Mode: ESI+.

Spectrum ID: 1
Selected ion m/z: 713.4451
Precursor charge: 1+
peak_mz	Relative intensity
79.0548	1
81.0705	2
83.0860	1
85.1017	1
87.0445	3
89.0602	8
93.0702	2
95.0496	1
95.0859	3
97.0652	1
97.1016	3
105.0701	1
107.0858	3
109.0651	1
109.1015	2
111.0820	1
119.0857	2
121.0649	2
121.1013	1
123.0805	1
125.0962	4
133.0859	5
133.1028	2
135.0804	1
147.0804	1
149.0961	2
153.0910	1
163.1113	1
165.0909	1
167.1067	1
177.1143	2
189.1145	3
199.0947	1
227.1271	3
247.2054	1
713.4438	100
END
[M+Na]+ of C36H66O12; best candidate, uncertain: Octoxynol-11, CC(C)(C)CC(C)(C)c1ccc(OCCOCCOCCOCCOCCOCCOCCOCCOCCOCCOCCO)cc1. Another ion of the same compound would help confirm this. tR 5.3 min.
Peaks:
  79.0548 = C6H7+
  81.0705 = C6H9+
  83.0860 = C6H11+
  85.1017 = C6H13+
  87.0445 = C4H7O2+
  89.0602 = C4H9O2+
  93.0702 = C7H9+
  95.0496 = C6H7O+
  95.0859 = C7H11+
  97.0652 = C6H9O+
  97.1016 = C7H13+
  105.0701 = C8H9+
  107.0858 = C8H11+
  109.0651 = C7H9O+
  109.1015 = C8H13+
  119.0857 = C9H11+
  121.0649 = C8H9O+
  147.0804 = C10H11O+
  153.0910 = C9H13O2+
  163.1113 = C11H15O+
  165.0909 = C10H13O2+
  167.1067 = C10H15O2+
  199.0947 = C8H16NaO4+
  227.1271 = C12H19O4+
  247.2054 = C17H27O+
  713.4438 = precursor

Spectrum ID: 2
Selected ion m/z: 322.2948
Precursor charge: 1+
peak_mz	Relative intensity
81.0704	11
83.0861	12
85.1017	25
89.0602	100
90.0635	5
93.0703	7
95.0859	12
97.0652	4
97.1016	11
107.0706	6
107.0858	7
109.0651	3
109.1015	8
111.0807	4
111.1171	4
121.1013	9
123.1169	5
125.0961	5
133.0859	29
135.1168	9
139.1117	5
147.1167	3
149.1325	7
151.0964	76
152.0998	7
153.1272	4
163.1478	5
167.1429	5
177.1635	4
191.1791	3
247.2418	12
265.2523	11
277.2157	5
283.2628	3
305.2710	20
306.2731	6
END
Tentatively 2-[2-(2-undecoxyethoxy)ethoxy]ethanol, CCCCCCCCCCCOCCOCCOCCO or a related isomer (C17H36O4, [M+NH4]+). Likely class: Organooxygen compounds. tR 5.4 min.
Candidates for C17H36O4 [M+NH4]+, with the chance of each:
  2-[2-(2-undecoxyethoxy)ethoxy]ethanol, CCCCCCCCCCCOCCOCCOCCO, p=64%
  2-[2-[2-(9-methyldecoxy)ethoxy]ethoxy]ethanol, CC(C)CCCCCCCCOCCOCCOCCO, p=7%
  something else, p=29%
Peaks:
  81.0704 = C6H9+
  83.0861 = C6H11+
  85.1017 = C6H13+
  93.0703 = C7H9+
  95.0859 = C7H11+
  97.0652 = C6H9O+
  97.1016 = C7H13+
  107.0706 = C4H11O3+
  107.0858 = C8H11+
  109.1015 = C8H13+
  111.0807 = C7H11O+
  111.1171 = C8H15+
  123.1169 = C9H15+ (C8H25NO4 lost)
  135.1168 = C10H15+ (C7H25NO4 lost)
  139.1117 = C9H15O+ (C8H25NO3 lost)
  149.1325 = C11H17+ (C6H23NO4 lost)
  151.0964 = C6H15O4+ (C11H25N lost)
  153.1272 = C10H17O+ (C7H23NO3 lost)
  163.1478 = C12H19+ (C5H21NO4 lost)
  167.1429 = C11H19O+ (C6H21NO3 lost)

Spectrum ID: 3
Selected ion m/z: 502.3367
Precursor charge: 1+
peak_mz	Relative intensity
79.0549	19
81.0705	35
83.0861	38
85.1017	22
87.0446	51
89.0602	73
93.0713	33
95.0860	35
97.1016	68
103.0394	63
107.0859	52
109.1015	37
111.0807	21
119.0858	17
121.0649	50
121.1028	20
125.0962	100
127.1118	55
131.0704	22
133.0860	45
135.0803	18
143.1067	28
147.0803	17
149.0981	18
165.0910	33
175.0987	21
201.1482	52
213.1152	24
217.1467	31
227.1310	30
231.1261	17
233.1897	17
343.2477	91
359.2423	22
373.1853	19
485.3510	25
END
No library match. Ranked ion formulas (unconfirmed): C26H48NO8+ 0.82. Assuming C26H48NO8+: fragments: 373.1853 C18H29O8+, 359.2423 C19H35O6+, 343.2477 C19H35O5+, 233.1897 C16H25O+, 201.1482 C11H21O3+, 165.0910 C10H13O2+, 147.0803 C10H11O+, 143.1067 C8H15O2+, 131.0704 C6H11O3+, 127.1118 C8H15O+, 121.0649 C8H9O+, 119.0858 C9H11+, 111.0807 C7H11O+, 109.1015 C8H13+, 107.0859 C8H11+, 103.0394 C4H7O3+, 97.1016 C7H13+, 95.0860 C7H11+, 89.0602 C4H9O2+, 87.0446 C4H7O2+, 85.1017 C6H13+, 83.0861 C6H11+, 81.0705 C6H9+, 79.0549 C6H7+. tR 5.3 min.

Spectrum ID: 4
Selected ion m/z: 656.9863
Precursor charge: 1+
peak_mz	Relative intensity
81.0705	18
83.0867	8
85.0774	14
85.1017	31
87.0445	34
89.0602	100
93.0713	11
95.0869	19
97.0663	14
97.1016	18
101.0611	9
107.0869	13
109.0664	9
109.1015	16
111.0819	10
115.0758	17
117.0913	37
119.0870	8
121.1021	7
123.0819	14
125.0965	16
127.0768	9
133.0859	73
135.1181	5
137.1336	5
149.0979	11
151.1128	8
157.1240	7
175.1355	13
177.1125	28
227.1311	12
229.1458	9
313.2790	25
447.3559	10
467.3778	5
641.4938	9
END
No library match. Formula: undetermined. Fragments with one fitting formula: 117.0913 C6H13O2+, 115.0758 C6H11O2+, 109.1015 C8H13+, 97.1016 C7H13+, 89.0602 C4H9O2+, 87.0445 C4H7O2+, 85.1017 C6H13+, 81.0705 C6H9+. tR 6.0 min.

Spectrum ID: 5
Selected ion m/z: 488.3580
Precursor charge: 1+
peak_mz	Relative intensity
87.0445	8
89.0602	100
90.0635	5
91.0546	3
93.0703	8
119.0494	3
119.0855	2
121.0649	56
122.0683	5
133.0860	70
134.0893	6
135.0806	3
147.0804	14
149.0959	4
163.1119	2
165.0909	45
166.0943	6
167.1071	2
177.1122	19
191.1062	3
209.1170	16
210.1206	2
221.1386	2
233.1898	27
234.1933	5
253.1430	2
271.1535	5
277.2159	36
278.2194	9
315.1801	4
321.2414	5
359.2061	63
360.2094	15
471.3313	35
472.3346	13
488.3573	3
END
[M+NH4]+ of C26H46O7, probably CC(C)(C)CC(C)(C)c1ccc(OCCOCCOCCOCCOCCOCCO)cc1. tR 5.3 min.
Candidates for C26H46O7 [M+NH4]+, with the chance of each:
  CC(C)(C)CC(C)(C)c1ccc(OCCOCCOCCOCCOCCOCCO)cc1, p=77%
  something else, p=23%
Peaks:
  87.0445 = C4H7O2+
  93.0703 = C7H9+
  121.0649 = C8H9O+
  147.0804 = C10H11O+
  165.0909 = C10H13O2+
  209.1170 = C12H17O3+
  233.1898 = C16H25O+
  271.1535 = C14H23O5+
  315.1801 = C16H27O6+ (C10H23NO lost)
  359.2061 = C18H31O7+ (C8H19N lost)
  471.3313 = C26H47O7+ (NH3 lost)
  488.3573 = precursor

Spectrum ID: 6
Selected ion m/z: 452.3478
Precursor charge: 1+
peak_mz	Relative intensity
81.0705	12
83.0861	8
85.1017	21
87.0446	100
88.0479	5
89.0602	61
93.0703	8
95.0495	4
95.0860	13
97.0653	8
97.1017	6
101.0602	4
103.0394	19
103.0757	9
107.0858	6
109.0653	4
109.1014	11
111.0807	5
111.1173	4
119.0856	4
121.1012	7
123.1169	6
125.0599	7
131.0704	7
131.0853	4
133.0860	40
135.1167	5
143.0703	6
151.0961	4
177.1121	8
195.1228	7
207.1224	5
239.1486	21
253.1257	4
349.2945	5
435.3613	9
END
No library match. Formula: undetermined. Fragments with one fitting formula: 143.0703 C7H11O3+, 135.1167 C10H15+, 131.0704 C6H11O3+, 125.0599 C7H9O2+, 123.1169 C9H15+, 109.1014 C8H13+, 107.0858 C8H11+, 103.0757 C5H11O2+, 103.0394 C4H7O3+, 97.1017 C7H13+, 97.0653 C6H9O+, 95.0860 C7H11+, 93.0703 C7H9+, 89.0602 C4H9O2+, 87.0446 C4H7O2+, 85.1017 C6H13+, 83.0861 C6H11+, 81.0705 C6H9+. tR 5.6 min.

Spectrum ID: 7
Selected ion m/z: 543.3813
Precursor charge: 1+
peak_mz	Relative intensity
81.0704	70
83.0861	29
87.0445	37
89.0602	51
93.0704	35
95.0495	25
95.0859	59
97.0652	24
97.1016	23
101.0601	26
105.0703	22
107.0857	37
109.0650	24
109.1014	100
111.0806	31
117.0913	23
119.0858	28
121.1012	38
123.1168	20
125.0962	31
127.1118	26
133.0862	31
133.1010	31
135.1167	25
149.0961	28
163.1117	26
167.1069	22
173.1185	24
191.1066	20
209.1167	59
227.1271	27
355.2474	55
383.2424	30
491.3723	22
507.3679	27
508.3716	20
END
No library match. Ranked ion formulas (unconfirmed): C30H56O6P+ 0.26. Fragments with one fitting formula: 163.1117 C11H15O+, 135.1167 C10H15+, 127.1118 C8H15O+, 123.1168 C9H15+, 119.0858 C9H11+, 117.0913 C6H13O2+, 111.0806 C7H11O+, 109.1014 C8H13+, 109.0650 C7H9O+, 107.0857 C8H11+, 105.0703 C8H9+, 101.0601 C5H9O2+, 97.1016 C7H13+, 97.0652 C6H9O+, 95.0859 C7H11+, 95.0495 C6H7O+, 93.0704 C7H9+, 89.0602 C4H9O2+, 87.0445 C4H7O2+, 83.0861 C6H11+, 81.0704 C6H9+. tR 5.6 min.

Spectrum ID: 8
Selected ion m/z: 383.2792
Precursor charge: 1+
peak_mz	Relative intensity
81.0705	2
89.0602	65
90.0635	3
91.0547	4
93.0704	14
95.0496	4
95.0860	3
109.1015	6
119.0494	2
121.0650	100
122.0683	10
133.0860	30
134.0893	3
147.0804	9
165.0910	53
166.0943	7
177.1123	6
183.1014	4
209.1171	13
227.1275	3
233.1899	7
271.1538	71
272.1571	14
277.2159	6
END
[M+H]+ of C22H38O5, probably Triton X-45(n=4), CC(C)(C)CC(C)(C)c1ccc(OCCOCCOCCOCCO)cc1. Likely class: Benzene and substituted derivatives. tR 5.3 min.
Candidates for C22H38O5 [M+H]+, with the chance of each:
  Triton X-45(n=4), CC(C)(C)CC(C)(C)c1ccc(OCCOCCOCCOCCO)cc1, p=75%
  something else, p=25%
Peaks:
  93.0704 = C7H9+
  109.1015 = C8H13+
  121.0650 = C8H9O+
  147.0804 = C10H11O+
  165.0910 = C10H13O2+
  183.1014 = C10H15O3+
  209.1171 = C12H17O3+ (C10H22O2 lost)
  233.1899 = C16H25O+ (C6H14O4 lost)
  271.1538 = C14H23O5+ (C8H16 lost)
  277.2159 = C18H29O2+ (C4H10O3 lost)

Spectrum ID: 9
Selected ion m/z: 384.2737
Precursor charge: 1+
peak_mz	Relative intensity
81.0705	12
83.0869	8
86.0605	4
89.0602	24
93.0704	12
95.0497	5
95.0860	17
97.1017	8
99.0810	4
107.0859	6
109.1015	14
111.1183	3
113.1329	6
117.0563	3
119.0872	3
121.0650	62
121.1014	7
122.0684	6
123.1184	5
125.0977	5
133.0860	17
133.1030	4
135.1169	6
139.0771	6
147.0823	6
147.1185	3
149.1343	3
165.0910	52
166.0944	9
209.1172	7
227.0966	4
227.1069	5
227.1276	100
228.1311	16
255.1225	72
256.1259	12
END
Ion C21H38NO5+, likely [M+NH4]+ of C21H34O5; structure open. tR 5.5 min.
Candidates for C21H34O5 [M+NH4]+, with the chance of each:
  CC(C)(C)CC(C)(C)c1ccc(OCCOCCOCCOC=O)cc1 (in silico), p=13%
  4-[2-[2-(2-octoxyethoxy)ethoxy]ethoxy]benzaldehyde, CCCCCCCCOCCOCCOCCOc1ccc(C=O)cc1, p=6%
  something else, p=81%
Peaks:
  81.0705 = C6H9+
  93.0704 = C7H9+
  95.0497 = C6H7O+
  95.0860 = C7H11+
  97.1017 = C7H13+
  107.0859 = C8H11+
  109.1015 = C8H13+
  113.1329 = C8H17+
  121.0650 = C8H9O+
  135.1169 = C10H15+
  165.0910 = C10H13O2+
  209.1172 = C12H17O3+ (C9H21NO2 lost)
  227.1276 = C12H19O4+ (C9H19NO lost)
  255.1225 = C13H19O5+ (C8H19N lost)

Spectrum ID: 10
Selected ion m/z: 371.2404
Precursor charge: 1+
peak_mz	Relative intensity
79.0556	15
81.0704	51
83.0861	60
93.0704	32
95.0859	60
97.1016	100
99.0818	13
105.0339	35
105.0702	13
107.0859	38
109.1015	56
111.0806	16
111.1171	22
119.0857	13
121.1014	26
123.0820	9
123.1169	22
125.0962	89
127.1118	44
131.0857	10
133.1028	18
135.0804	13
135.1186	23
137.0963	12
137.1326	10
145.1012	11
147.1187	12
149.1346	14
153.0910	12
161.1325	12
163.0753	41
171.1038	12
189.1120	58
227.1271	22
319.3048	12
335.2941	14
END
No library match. Ranked ion formulas (unconfirmed): C18H36NaO6+ 0.09. Fragments with one fitting formula: 161.1325 C12H17+, 145.1012 C11H13+, 137.1326 C10H17+, 137.0963 C9H13O+, 131.0857 C10H11+, 127.1118 C8H15O+, 123.1169 C9H15+, 119.0857 C9H11+, 111.1171 C8H15+, 111.0806 C7H11O+, 109.1015 C8H13+, 107.0859 C8H11+, 105.0702 C8H9+, 97.1016 C7H13+, 95.0859 C7H11+, 93.0704 C7H9+, 83.0861 C6H11+, 81.0704 C6H9+. tR 5.4 min.

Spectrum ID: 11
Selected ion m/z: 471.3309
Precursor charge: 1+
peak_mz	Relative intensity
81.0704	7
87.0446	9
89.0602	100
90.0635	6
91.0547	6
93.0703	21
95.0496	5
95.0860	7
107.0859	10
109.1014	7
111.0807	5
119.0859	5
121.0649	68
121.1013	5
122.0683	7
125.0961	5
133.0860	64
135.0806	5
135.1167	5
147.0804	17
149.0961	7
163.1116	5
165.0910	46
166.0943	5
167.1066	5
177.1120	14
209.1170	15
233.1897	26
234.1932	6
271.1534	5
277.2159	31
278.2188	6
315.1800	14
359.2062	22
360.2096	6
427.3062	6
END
[M+H]+ of C26H46O7, probably CC(C)(C)CC(C)(C)c1ccc(OCCOCCOCCOCCOCCOCCO)cc1. Likely class: Benzene and substituted derivatives. tR 5.3 min.
Candidates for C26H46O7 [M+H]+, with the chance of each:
  CC(C)(C)CC(C)(C)c1ccc(OCCOCCOCCOCCOCCOCCO)cc1, p=70%
  something else, p=30%
Peaks:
  81.0704 = C6H9+
  87.0446 = C4H7O2+
  91.0547 = C7H7+
  93.0703 = C7H9+
  95.0496 = C6H7O+
  95.0860 = C7H11+
  107.0859 = C8H11+
  109.1014 = C8H13+
  111.0807 = C7H11O+
  119.0859 = C9H11+
  121.0649 = C8H9O+
  135.1167 = C10H15+
  147.0804 = C10H11O+
  163.1116 = C11H15O+
  165.0910 = C10H13O2+
  167.1066 = C10H15O2+
  209.1170 = C12H17O3+
  233.1897 = C16H25O+
  271.1534 = C14H23O5+
  277.2159 = C18H29O2+ (C8H18O5 lost)
  315.1800 = C16H27O6+ (C10H20O lost)
  359.2062 = C18H31O7+ (C8H16 lost)
  427.3062 = C24H43O6+ (C2H4O lost)

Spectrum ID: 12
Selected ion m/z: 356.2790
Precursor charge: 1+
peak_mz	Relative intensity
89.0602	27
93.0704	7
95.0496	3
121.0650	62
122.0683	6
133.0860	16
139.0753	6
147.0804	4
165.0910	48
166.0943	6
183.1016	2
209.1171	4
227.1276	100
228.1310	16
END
[M+NH4]+ of C20H34O4; best candidate, uncertain: CC(C)(C)CC(C)(C)c1ccc(OCCOCCOCCO)cc1. tR 5.3 min.
Candidates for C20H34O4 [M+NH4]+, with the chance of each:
  CC(C)(C)CC(C)(C)c1ccc(OCCOCCOCCO)cc1, p=63%
  CCCCCC(C)(C)c1ccc(OCCOCCOCCO)cc1, p=6%
  something else, p=31%
Peaks:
  93.0704 = C7H9+
  121.0650 = C8H9O+
  139.0753 = C8H11O2+
  165.0910 = C10H13O2+ (C10H25NO2 lost)
  227.1276 = C12H19O4+ (C8H19N lost)

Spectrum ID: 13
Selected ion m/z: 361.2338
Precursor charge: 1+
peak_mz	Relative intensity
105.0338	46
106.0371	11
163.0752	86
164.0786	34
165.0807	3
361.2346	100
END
Ion formula probably C20H34NaO4+. tR 5.3 min.
Peaks:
  105.0338 = C7H5O+
  163.0752 = C10H11O2+ (C10H23NaO2 lost)
  361.2346 = precursor

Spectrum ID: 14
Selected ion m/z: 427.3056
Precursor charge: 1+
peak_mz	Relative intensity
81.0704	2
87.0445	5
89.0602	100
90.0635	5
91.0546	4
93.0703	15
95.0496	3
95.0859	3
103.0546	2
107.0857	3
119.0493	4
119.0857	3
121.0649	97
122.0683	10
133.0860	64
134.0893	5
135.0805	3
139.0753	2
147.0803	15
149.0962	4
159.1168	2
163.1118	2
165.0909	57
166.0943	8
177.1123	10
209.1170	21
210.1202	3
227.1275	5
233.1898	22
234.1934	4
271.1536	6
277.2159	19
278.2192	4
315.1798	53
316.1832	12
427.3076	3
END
[M+H]+ of C24H42O6, probably CC(C)(C)CC(C)(C)c1ccc(OCCOCCOCCOCCOCCO)cc1. Likely class: Benzene and substituted derivatives. tR 5.3 min.
Candidates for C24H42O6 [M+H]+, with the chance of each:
  CC(C)(C)CC(C)(C)c1ccc(OCCOCCOCCOCCOCCO)cc1, p=71%
  something else, p=29%
Peaks:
  87.0445 = C4H7O2+
  91.0546 = C7H7+
  93.0703 = C7H9+
  121.0649 = C8H9O+
  147.0803 = C10H11O+
  165.0909 = C10H13O2+
  209.1170 = C12H17O3+
  227.1275 = C12H19O4+
  233.1898 = C16H25O+ (C8H18O5 lost)
  271.1536 = C14H23O5+ (C10H20O lost)
  277.2159 = C18H29O2+ (C6H14O4 lost)
  315.1798 = C16H27O6+ (C8H16 lost)
  427.3076 = precursor

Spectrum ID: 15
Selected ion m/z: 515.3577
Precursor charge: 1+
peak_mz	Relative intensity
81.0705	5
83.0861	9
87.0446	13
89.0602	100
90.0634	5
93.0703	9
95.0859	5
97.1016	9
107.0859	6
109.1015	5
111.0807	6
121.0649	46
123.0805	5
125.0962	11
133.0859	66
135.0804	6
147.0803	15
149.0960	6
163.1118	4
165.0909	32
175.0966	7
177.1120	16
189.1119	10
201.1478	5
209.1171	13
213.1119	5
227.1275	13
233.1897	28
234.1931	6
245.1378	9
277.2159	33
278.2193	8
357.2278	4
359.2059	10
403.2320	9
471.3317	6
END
[M+H]+ of C28H50O8; best candidate, uncertain: CC(C)(C)CC(C)(C)c1ccc(OCCOCCOCCOCCOCCOCCOCCO)cc1. tR 5.3 min.
Candidates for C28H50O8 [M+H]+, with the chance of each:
  CC(C)(C)CC(C)(C)c1ccc(OCCOCCOCCOCCOCCOCCOCCO)cc1, p=69%
  something else, p=31%
Peaks:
  81.0705 = C6H9+
  83.0861 = C6H11+
  87.0446 = C4H7O2+
  93.0703 = C7H9+
  95.0859 = C7H11+
  97.1016 = C7H13+
  107.0859 = C8H11+
  109.1015 = C8H13+
  111.0807 = C7H11O+
  121.0649 = C8H9O+
  147.0803 = C10H11O+
  163.1118 = C11H15O+
  165.0909 = C10H13O2+
  175.0966 = C8H15O4+
  189.1119 = C9H17O4+
  201.1478 = C11H21O3+
  209.1171 = C12H17O3+
  213.1119 = C11H17O4+
  227.1275 = C12H19O4+
  233.1897 = C16H25O+
  245.1378 = C12H21O5+
  277.2159 = C18H29O2+
  357.2278 = C19H33O6+ (C9H18O2 lost)
  359.2059 = C18H31O7+ (C10H20O lost)
  403.2320 = C20H35O8+ (C8H16 lost)
  471.3317 = C26H47O7+ (C2H4O lost)

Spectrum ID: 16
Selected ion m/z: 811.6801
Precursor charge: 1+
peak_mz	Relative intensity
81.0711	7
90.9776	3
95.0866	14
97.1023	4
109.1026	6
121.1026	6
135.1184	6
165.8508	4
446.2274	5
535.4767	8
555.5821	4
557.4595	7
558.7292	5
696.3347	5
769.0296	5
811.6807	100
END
Ion formula probably C52H91O6+. tR 7.6 min.

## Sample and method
Organism listed for the study: Bike
MS platform: Q Exactive
Study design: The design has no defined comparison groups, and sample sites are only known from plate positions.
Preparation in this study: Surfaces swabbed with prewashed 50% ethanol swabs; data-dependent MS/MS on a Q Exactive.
Sample: material: swab of bike, helmet or lock surface; setting: bike and helmet surfaces; extract: 50% ethanol swab
Title: Wide MS Course Human Habitat Group 1
Accession: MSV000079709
